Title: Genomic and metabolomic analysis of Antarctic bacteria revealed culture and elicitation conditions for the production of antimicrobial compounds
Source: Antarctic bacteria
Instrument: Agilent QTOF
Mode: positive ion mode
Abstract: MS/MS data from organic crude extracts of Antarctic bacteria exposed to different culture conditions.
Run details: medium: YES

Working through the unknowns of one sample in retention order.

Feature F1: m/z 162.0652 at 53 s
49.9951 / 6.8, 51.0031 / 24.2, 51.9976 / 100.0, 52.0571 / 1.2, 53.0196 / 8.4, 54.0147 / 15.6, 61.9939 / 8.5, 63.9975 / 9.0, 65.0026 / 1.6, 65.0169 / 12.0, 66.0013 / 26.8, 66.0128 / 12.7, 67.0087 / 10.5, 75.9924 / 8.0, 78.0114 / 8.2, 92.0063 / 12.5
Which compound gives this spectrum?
The ion is C8H8N3O+. A better scan would help confirm this. Some main peaks are unassigned, so the spectrum may be mixed.

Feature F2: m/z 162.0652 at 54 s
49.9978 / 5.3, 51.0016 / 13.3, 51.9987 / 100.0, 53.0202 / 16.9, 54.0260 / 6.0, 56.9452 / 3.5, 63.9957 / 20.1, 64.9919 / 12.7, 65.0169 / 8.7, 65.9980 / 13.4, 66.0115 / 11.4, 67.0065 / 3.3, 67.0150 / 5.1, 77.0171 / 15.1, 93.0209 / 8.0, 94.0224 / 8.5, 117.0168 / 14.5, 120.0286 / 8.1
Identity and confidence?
Ion formula probably C8H8N3O+. A better scan would help confirm this. Some main peaks are unassigned, so the spectrum may be mixed.

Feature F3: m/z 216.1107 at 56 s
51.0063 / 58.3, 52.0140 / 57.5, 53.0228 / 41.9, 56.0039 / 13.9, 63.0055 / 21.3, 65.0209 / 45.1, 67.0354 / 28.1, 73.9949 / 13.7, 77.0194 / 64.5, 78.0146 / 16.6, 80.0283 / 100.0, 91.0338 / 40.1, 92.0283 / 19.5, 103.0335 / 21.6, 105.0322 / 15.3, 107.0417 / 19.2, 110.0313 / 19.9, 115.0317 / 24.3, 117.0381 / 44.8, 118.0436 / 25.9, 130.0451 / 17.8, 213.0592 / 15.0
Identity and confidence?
Ion formula probably C12H14N3O+. A better scan would help confirm this. Some main peaks are unassigned, so the spectrum may be mixed.

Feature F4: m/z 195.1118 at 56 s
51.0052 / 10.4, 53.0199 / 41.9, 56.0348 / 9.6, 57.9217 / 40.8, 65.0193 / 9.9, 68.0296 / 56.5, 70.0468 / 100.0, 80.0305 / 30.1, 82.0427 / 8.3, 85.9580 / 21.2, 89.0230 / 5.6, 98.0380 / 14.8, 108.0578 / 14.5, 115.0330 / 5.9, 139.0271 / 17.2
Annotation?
Ion formula probably C10H15N2O2+. A better scan would help confirm this. Some main peaks are unassigned, so the spectrum may be mixed.

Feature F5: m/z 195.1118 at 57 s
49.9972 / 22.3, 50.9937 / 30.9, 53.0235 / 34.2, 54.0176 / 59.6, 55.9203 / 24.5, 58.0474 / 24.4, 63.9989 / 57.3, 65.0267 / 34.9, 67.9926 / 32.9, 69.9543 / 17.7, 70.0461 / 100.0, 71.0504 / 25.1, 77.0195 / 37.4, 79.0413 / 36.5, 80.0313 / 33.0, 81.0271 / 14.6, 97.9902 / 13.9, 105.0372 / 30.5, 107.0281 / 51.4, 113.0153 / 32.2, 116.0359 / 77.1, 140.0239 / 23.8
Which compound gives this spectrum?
Ion formula probably C10H15N2O2+. A better scan would help confirm this. Some main peaks are unassigned, so the spectrum may be mixed.

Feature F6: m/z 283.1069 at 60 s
53.0290 / 5.0, 77.0279 / 4.0, 80.0395 / 3.1, 87.0121 / 3.4, 90.0293 / 4.4, 101.0241 / 7.5 C4H5O3+, 113.0204 / 13.6, 114.0140 / 10.3, 115.0356 / 28.2, 116.0311 / 4.1, 130.0419 / 4.6, 140.0263 / 100.0, 141.0282 / 20.1, 152.0352 / 3.0, 166.0242 / 7.7, 167.0305 / 22.7, 168.0405 / 9.4, 169.0512 / 13.5, 170.0463 / 4.7, 177.0389 / 3.3, 205.0392 / 11.7, 206.0464 / 3.8
Annotation?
Likely formula C16H14N2O3 ([M+H]+, ion C16H15N2O3+). Class: Harmala alkaloids. A better scan would help confirm this. (p = 0.90)

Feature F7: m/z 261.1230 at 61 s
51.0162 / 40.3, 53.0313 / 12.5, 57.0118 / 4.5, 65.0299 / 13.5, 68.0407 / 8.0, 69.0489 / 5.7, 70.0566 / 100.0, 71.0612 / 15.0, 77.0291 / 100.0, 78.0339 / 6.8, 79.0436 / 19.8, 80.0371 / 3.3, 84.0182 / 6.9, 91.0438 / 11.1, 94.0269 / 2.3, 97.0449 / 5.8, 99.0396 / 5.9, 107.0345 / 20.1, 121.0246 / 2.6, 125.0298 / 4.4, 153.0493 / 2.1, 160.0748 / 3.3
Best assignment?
The ion is C14H17N2O3+. A better scan would help confirm this. Some main peaks are unassigned, so the spectrum may be mixed.

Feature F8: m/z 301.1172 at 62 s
95.0451 / 4.5, 110.0625 / 3.2, 110.9564 / 2.9, 113.0234 / 11.5 C5H5O3+, 114.0290 / 7.8, 115.0400 / 22.0 C5H7O3+, 116.0385 / 5.6, 139.0385 / 4.0, 140.0340 / 100.0 C6H6NO3+, 141.0369 / 20.2, 166.0396 / 11.1, 167.0456 / 46.5 C7H7N2O3+, 168.0537 / 29.6, 169.0627 / 19.6 C12H9O+, 181.0582 / 3.7, 192.0539 / 3.8, 193.0637 / 12.8 C14H9O+, 205.0565 / 5.8, 206.0616 / 8.5, 207.0719 / 4.6, 217.0617 / 3.0, 222.0633 / 5.6
What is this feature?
Likely formula C16H16N2O4 ([M+H]+, ion C16H17N2O4+). Class: Harmala alkaloids. A better scan would help confirm this. (p = 0.93).
Possible structures for C16H16N2O4 [M+H]+ (probability): 42% 3,4,5-trihydroxy-1-(9H-pyrido[3,4-b]indol-1-yl)pentan-1-one, O=C(CC(O)C(O)CO)c1nccc2c1[nH]c1ccccc12; 58% something else

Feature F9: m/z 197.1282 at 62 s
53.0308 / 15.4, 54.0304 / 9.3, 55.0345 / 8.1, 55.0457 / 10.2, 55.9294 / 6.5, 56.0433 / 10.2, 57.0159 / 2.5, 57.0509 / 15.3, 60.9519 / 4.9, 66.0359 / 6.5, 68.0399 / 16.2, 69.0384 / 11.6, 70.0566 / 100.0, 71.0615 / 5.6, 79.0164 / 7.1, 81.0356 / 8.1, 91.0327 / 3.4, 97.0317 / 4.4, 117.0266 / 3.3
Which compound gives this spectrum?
Ion formula probably C10H17N2O2+. A better scan would help confirm this. Some main peaks are unassigned, so the spectrum may be mixed.

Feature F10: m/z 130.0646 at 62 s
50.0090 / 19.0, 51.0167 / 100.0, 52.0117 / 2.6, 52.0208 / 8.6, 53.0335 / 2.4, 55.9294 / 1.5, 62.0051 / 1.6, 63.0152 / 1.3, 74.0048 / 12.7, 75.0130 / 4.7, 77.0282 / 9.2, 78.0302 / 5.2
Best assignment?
Ion formula probably C9H8N+. Some main peaks are unassigned, so the spectrum may be mixed.

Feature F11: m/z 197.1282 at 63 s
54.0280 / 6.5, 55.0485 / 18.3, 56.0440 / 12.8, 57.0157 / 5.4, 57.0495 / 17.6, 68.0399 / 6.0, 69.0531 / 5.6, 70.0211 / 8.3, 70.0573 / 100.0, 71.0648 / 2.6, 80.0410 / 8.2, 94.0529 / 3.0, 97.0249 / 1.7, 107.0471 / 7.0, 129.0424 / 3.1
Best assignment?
Ion formula probably C10H17N2O2+. A better scan would help confirm this. Some main peaks are unassigned, so the spectrum may be mixed.

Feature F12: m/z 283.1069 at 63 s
71.0466 / 5.1, 77.0314 / 4.1, 91.0414 / 4.8, 113.0249 / 18.7, 114.0288 / 7.7, 115.0404 / 31.9, 116.0342 / 14.8 C4H6NO3+, 123.9292 / 4.4, 127.0327 / 5.5, 139.0280 / 6.0, 140.0322 / 100.0 C6H6NO3+, 141.0380 / 23.0, 157.0246 / 4.2, 166.0346 / 10.1, 167.0399 / 14.5, 168.0446 / 15.4 C11H6NO+, 169.0559 / 11.4, 193.0522 / 4.6, 205.0572 / 4.6, 206.0560 / 9.7, 207.0598 / 4.4, 217.0482 / 5.0
Annotation?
Likely formula C16H14N2O3 ([M+H]+, ion C16H15N2O3+). Class: Harmala alkaloids. A better scan would help confirm this. (p = 0.90)

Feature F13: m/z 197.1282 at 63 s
56.0478 / 12.8 C3H6N+, 57.0085 / 5.1, 68.0385 / 1.7, 70.0530 / 100.0, 71.0571 / 24.8, 76.0184 / 7.4, 78.0200 / 7.0, 80.0385 / 18.1, 97.0227 / 3.3, 98.0343 / 2.6, 101.0262 / 4.2, 115.0418 / 2.9, 182.0411 / 7.7
What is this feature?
Ion formula probably C10H17N2O2+. A better scan would help confirm this. (p = 0.78)

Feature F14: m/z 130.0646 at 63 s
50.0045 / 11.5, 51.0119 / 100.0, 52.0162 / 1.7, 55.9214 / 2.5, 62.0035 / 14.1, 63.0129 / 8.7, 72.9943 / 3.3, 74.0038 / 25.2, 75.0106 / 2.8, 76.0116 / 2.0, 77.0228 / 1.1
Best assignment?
Ion formula probably C9H8N+. Some main peaks are unassigned, so the spectrum may be mixed.

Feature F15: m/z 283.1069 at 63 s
51.0112 / 4.6, 88.0064 / 7.2, 91.0396 / 3.9, 113.0250 / 24.3, 114.0328 / 6.8, 115.0397 / 42.7 C5H7O3+, 116.0430 / 12.4, 139.0268 / 5.8, 139.0405 / 3.3, 140.0353 / 100.0 C6H6NO3+, 141.0396 / 13.3, 143.0505 / 7.0, 152.0466 / 3.6, 166.0385 / 15.1, 167.0478 / 17.4 C12H7O+, 168.0505 / 18.3, 170.0636 / 4.8, 177.0382 / 8.3, 182.0766 / 6.0, 206.0711 / 13.5, 207.0731 / 3.4, 236.0779 / 3.4
Best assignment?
Likely formula C16H14N2O3 ([M+H]+, ion C16H15N2O3+). Class: Harmala alkaloids. A better scan would help confirm this. (p = 0.90)
